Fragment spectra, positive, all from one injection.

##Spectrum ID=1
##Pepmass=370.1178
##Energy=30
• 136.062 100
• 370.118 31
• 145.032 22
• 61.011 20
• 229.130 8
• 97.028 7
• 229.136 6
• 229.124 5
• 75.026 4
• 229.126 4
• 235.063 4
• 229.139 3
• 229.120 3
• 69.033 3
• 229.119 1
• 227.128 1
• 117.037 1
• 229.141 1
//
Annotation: Tentative formulas, best first: C14H20N5O5S+ (score 0.53, explains 89%). Top candidate: [M+H]+ of C14H19N5O5S. If C14H20N5O5S+: main product ions: 145.032 C6H9O2S+, 136.062 C5H6N5+, 97.028 C5H5O2+, 75.026 C3H7S+, 61.011 C2H5S+.

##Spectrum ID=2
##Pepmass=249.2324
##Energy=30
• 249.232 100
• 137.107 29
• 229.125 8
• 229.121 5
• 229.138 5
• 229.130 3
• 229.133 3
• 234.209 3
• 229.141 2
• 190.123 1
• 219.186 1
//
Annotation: Tentative composition C16H29N2+. Confidence 0.71.
Peak formulas, by exact mass: 137.107: C8H13N2+; 234.209: C15H26N2+•; 249.232: C16H29N2+ (precursor)

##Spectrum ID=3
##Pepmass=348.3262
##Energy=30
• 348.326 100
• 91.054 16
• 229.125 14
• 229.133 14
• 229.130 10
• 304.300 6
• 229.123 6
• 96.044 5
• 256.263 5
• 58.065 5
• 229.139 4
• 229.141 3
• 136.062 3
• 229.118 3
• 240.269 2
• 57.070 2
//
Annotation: Tentative composition C23H42NO+.

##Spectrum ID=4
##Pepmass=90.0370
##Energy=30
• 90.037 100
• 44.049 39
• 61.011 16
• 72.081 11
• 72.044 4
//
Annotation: [M+H]+ of C3H7NS; best candidate, uncertain: Thiazolidine, C1CSCN1. Class: Azolidines. Confidence 0.60.
Peak formulas, by exact mass: 44.049: C2H6N+ loss of CH2S; 61.011: C2H5S+ loss of CH3N; 90.037: C3H8NS+ (precursor)
Chance of each structure for C3H7NS [M+H]+: Thiazolidine, C1CSCN1 (0.60); not listed (0.40)

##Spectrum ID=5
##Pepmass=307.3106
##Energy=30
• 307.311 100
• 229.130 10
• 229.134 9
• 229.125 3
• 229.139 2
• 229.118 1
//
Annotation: Tentative composition C20H39N2+.

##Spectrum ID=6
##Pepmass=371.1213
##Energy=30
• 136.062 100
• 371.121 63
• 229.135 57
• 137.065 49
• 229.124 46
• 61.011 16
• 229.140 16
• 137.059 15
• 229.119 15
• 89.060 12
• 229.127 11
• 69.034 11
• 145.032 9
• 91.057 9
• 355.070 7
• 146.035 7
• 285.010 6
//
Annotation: Fragments with one fitting formula: 136.062 C5H6N5+, 89.060 C4H9O2+, 69.034 C4H5O+. Often a marker: 136.062 (protonated adenine); isomers are possible.

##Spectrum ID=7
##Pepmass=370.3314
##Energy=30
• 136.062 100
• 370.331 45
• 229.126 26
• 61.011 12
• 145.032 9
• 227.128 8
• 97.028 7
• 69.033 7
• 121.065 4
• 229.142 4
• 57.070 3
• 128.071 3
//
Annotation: Fragments with one fitting formula: 136.062 C5H6N5+, 97.028 C5H5O2+, 69.033 C4H5O+. Often a marker: 136.062 (protonated adenine); isomers are possible.

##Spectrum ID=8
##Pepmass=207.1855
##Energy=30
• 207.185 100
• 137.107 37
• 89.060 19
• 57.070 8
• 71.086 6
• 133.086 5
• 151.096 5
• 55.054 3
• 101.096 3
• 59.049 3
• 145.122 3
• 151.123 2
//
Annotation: Likely formula C13H22N2 ([M+H]+, ion C13H23N2+). Confidence 0.90.
Peak formulas, by exact mass: 55.054: C4H7+; 57.070: C4H9+; 71.086: C5H11+; 137.107: C8H13N2+ loss of C5H10; 151.123: C9H15N2+ loss of C4H8; 207.185: C13H23N2+ (precursor)

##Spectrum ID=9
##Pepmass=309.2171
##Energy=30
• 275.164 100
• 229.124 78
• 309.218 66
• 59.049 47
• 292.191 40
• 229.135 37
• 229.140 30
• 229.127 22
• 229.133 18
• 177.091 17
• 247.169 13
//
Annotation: Tentative composition C17H29N2O3+.

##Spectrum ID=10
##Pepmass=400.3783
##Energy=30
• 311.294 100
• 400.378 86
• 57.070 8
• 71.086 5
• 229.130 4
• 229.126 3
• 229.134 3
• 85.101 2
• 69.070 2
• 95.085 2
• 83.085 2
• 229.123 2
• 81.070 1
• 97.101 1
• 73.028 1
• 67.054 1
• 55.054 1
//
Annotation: Likely formula C24H50NO3 ([M]+, ion C24H50NO3+). Confidence 0.82.
Peak formulas, by exact mass: 57.070: C4H9+; 71.086: C5H11+; 311.294: C20H39O2+ loss of C4H11NO; 400.378: C24H50NO3+ (precursor)
Chance of each structure for C24H50NO3 [M]+: 2-hydroxyethyl-dimethyl-(2-octadecanoyloxyethyl)azanium, CCCCCCCCCCCCCCCCCC(=O)OCC[N+](C)(C)CCO (0.49); not listed (0.51)

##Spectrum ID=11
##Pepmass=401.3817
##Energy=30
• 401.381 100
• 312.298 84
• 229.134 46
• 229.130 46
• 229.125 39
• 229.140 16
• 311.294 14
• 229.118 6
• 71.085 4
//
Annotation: Ion formula C24H50NO3+; adduct and structure open. What was isolated is the M+1 isotope of that ion.

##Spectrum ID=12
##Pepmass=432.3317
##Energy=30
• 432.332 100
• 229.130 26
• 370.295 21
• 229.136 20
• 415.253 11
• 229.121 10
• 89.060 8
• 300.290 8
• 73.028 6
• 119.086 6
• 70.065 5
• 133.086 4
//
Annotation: Tentative composition C23H46NO6+. The call may need more than this one scan. Confidence 0.62.
Peak formulas, by exact mass: 73.028: C3H5O2+; 119.086: C9H11+; 300.290: C18H38NO2+; 370.295: C21H40NO4+ loss of C2H6O2; 432.332: C23H46NO6+ (precursor)

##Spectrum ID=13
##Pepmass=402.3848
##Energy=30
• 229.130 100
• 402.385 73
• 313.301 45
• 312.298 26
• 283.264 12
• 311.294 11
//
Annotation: Tentative composition C24H50NO3+. What was isolated is the M+2 isotope of that ion.

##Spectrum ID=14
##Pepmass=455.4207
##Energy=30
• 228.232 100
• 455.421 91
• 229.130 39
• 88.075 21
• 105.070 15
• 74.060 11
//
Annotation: Fragments with one fitting formula: 105.070 C8H9+, 88.075 C4H10NO+, 74.060 C3H8NO+.

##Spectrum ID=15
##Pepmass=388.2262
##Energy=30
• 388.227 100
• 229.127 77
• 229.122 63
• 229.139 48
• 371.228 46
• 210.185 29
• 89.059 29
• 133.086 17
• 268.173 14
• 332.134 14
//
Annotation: Fragments with one fitting formula: 133.086 C6H13O3+, 89.059 C4H9O2+. Often a marker: 133.086 (polyethylene glycol unit), 89.059 (polyethylene glycol unit); isomers are possible.

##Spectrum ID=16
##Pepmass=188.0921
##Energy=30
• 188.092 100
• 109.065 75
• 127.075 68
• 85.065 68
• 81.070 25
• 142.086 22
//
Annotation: Tentative composition C8H14NO4+. Confidence 0.59.
Peak formulas, by exact mass: 81.070: C6H9+; 85.065: C5H9O+; 109.065: C7H9O+ loss of CH5NO3; 127.075: C7H11O2+ loss of CH3NO2; 142.086: C7H12NO2+ loss of CH2O2; 188.092: C8H14NO4+ (precursor)

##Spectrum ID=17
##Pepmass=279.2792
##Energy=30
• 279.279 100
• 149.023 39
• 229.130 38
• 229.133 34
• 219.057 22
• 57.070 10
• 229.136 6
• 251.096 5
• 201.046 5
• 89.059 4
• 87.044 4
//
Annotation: Fragments with one fitting formula: 57.070 C4H9+.

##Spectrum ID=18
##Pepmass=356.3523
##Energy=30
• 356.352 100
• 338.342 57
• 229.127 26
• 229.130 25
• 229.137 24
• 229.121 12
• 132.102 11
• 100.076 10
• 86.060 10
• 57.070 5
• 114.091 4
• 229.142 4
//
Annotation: [M+H]+ of C22H45NO2; probably 6-(hexadecylamino)hexanoic acid, CCCCCCCCCCCCCCCCNCCCCCC(=O)O or a near isomer. Confidence 0.70.
Peak formulas, by exact mass: 57.070: C4H9+; 86.060: C4H8NO+; 100.076: C5H10NO+; 114.091: C6H12NO+; 132.102: C6H14NO2+; 338.342: C22H44NO+ loss of H2O; 356.352: C22H46NO2+ (precursor)
Chance of each structure for C22H45NO2 [M+H]+: 6-(hexadecylamino)hexanoic acid, CCCCCCCCCCCCCCCCNCCCCCC(=O)O (0.70); not listed (0.30)

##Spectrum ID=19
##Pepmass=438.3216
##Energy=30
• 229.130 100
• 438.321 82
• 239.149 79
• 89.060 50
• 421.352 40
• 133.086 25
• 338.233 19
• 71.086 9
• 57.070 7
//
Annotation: Fragments with one fitting formula: 133.086 C6H13O3+, 89.060 C4H9O2+, 71.086 C5H11+, 57.070 C4H9+. Often a marker: 133.086 (polyethylene glycol unit), 89.060 (polyethylene glycol unit); isomers are possible.
